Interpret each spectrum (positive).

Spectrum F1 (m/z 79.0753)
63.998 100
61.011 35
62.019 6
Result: Tentative composition C3H11O2+. Another ion of the same compound would help confirm this. RT 1321 s.

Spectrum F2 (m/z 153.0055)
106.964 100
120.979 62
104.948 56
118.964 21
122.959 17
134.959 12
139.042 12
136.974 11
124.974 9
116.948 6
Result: Likely inorganic or metal-containing ion. (p = 0.80). RT 1322 s.

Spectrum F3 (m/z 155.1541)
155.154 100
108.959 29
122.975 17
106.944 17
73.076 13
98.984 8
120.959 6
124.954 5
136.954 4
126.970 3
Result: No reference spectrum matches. No confident formula. Low-mass fragments fit 73.076 C3H9N2+. RT 1322 s.

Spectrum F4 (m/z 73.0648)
73.065 100 precursor
55.054 98 C4H7+ (loss of H2O)
58.041 4
53.039 4
Result: Ion C4H9O+, likely [M+H]+ of C4H8O; structure open. (p = 0.95). RT 1323 s.
Candidates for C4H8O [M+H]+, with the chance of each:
47% Butanone, CCC(C)=O
11% 2-methylpropanal, CC(C)C=O
42% other

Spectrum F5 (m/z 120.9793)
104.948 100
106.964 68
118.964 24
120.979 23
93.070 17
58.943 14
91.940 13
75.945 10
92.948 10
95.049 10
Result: Likely inorganic or metal-containing ion. (p = 0.80). RT 1324 s.

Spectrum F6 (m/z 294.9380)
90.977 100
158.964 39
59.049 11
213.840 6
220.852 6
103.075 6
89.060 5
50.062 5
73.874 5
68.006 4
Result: Likely inorganic or metal-containing ion. (p = 0.80). RT 1329 s.

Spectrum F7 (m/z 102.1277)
102.128 100 precursor
74.096 13 C4H12N+ (loss of C2H4)
58.065 6 C3H8N+ (loss of C3H8)
74.060 3
72.081 2 C4H10N+ (loss of C2H6)
56.050 1
60.081 1 C3H10N+ (loss of C3H6)
Result: Likely Triethylamine, CCN(CC)CC (C6H15N, [M+H]+). (p = 0.77). RT 1329 s.
Candidates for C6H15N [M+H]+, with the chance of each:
77% Triethylamine, CCN(CC)CC
23% other

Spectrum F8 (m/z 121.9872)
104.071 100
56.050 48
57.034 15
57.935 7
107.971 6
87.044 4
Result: Likely inorganic or metal-containing ion. This scan alone may not settle the call. (p = 0.78). RT 1329 s.

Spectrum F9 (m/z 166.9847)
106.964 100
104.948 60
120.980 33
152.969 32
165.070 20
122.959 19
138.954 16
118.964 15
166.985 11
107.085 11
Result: Likely inorganic or metal-containing ion. (p = 0.80). RT 1332 s.

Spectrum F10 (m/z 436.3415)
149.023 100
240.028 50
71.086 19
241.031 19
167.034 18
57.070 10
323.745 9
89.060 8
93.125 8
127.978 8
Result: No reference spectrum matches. No confident formula. Low-mass fragments fit 89.060 C4H9O2+, 71.086 C5H11+, 57.070 C4H9+. RT 1335 s.

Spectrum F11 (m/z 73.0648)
55.054 100 C4H7+ (loss of H2O)
73.065 93 precursor
Result: Ion C4H9O+, likely [M+H]+ of C4H8O; structure open. (p = 0.94). RT 1335 s.
Candidates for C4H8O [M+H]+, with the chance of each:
18% Tetrahydrofuran, C1CCOC1
8% Butanone, CCC(C)=O
6% 2-methylpropanal, CC(C)C=O
3% Cyclobutanol, OC1CCC1
65% other

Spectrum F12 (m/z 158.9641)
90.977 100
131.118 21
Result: Likely inorganic or metal-containing ion. This scan alone may not settle the call. (p = 0.78). RT 1336 s.

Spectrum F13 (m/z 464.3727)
74.096 100 C4H12N+
301.693 5
96.944 4
81.999 4
Result: Tentative composition C28H50NO4+. This scan alone may not settle the call. (p = 0.83). RT 1337 s.

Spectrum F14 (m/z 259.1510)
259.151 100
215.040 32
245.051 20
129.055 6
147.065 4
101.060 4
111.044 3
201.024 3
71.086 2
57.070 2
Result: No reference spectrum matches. No confident formula. Low-mass fragments fit 71.086 C5H11+, 57.070 C4H9+. RT 1338 s.

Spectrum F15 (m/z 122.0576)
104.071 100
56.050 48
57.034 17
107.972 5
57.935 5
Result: Tentative composition C7H8NO+. RT 1338 s.

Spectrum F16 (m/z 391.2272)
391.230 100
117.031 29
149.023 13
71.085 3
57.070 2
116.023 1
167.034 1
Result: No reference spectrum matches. No confident formula. Low-mass fragments fit 71.085 C5H11+, 57.070 C4H9+. RT 1342 s.

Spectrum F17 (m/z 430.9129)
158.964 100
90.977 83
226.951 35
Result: Probably not a sample metabolite as such: salt cluster ion, C6H6O12Na7+. (p = 0.84). RT 1342 s.

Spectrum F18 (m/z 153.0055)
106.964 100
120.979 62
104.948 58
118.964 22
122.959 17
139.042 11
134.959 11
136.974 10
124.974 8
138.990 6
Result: Likely inorganic or metal-containing ion. (p = 0.80). RT 1343 s.

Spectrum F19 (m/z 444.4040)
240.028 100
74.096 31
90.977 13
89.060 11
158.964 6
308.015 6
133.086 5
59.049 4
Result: Tentative composition C26H54NO4+. This spectrum alone may not be enough to confirm it. RT 1343 s.

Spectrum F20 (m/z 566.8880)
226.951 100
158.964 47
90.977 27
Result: Likely inorganic or metal-containing ion. (p = 0.80). RT 1344 s.

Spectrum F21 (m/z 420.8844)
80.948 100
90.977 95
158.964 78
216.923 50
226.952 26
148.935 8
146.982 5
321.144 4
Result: Likely inorganic or metal-containing ion. (p = 0.80). RT 1344 s.

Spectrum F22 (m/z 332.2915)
332.294 100 precursor
94.065 33 C6H8N+
113.989 3
207.793 3
55.964 2
239.972 2
73.074 2
Result: Tentative composition C20H39NNaO+. Another ion of the same compound would help confirm this. (p = 0.57). RT 1345 s.

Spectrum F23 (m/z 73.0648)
73.065 100 precursor
55.054 86 C4H7+ (loss of H2O)
53.039 4
56.050 4
Result: Ion C4H9O+, likely [M+H]+ of C4H8O; structure open. (p = 0.94). RT 1346 s.
Candidates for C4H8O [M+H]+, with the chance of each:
17% 2-methylpropanal, CC(C)C=O
16% Butanone, CCC(C)=O
14% Butanal, CCCC=O
53% other

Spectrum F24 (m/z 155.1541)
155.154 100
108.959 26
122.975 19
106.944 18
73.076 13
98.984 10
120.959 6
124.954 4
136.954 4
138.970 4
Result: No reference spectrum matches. No confident formula. Low-mass fragments fit 73.076 C3H9N2+. RT 1349 s.

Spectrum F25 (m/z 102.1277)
102.128 100 precursor
74.096 12 C4H12N+ (loss of C2H4)
58.065 6 C3H8N+ (loss of C3H8)
74.060 3
72.081 2 C4H10N+ (loss of C2H6)
Result: Likely Triethylamine, CCN(CC)CC (C6H15N, [M+H]+). (p = 0.76). RT 1350 s.
Candidates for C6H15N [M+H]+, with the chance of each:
76% Triethylamine, CCN(CC)CC
24% other

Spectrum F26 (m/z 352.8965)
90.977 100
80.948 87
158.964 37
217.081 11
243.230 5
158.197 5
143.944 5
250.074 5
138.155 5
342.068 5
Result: Likely inorganic or metal-containing ion. (p = 0.80). RT 1351 s.

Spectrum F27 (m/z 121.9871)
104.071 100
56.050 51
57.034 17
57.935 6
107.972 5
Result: Likely inorganic or metal-containing ion. This scan alone may not settle the call. (p = 0.78). RT 1352 s.

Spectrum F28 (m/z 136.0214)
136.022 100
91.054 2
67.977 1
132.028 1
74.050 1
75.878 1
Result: Tentative composition C7H6NS+. RT 1352 s.

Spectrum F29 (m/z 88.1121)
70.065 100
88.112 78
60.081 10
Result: Ion C5H14N+, likely [M+H]+ of C5H13N; structure open. RT 1352 s.

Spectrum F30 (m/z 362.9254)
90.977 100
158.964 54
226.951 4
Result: Probably not a sample metabolite as such: salt cluster ion, C5H5O10Na6+. (p = 0.94). RT 1352 s.

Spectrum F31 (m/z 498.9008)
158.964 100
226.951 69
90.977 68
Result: Probably not a sample metabolite as such: salt cluster ion, C7H3O10F6Na6+. (p = 0.96). RT 1353 s.

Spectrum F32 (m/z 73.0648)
73.065 100 precursor
55.054 91 C4H7+ (loss of H2O)
56.050 4
53.039 4
Result: Ion C4H9O+, likely [M+H]+ of C4H8O; structure open. (p = 0.94). RT 1357 s.
Candidates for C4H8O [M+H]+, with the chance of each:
18% Tetrahydrofuran, C1CCOC1
8% Butanone, CCC(C)=O
6% 2-methylpropanal, CC(C)C=O
3% Cyclobutanol, OC1CCC1
65% other

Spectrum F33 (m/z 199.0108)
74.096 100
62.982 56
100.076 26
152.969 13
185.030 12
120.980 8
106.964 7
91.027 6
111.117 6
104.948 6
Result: Likely inorganic or metal-containing ion. (p = 0.80). RT 1358 s.

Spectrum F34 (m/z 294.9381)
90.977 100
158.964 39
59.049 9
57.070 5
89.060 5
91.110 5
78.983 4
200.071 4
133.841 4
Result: Likely inorganic or metal-containing ion. (p = 0.80). RT 1361 s.

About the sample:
Instrument: Q Exactive HF
Setting: river, Luxembourg monitoring
Method: LC-HRMS Q Exactive HF, positive mode
Material: river surface water
Extract: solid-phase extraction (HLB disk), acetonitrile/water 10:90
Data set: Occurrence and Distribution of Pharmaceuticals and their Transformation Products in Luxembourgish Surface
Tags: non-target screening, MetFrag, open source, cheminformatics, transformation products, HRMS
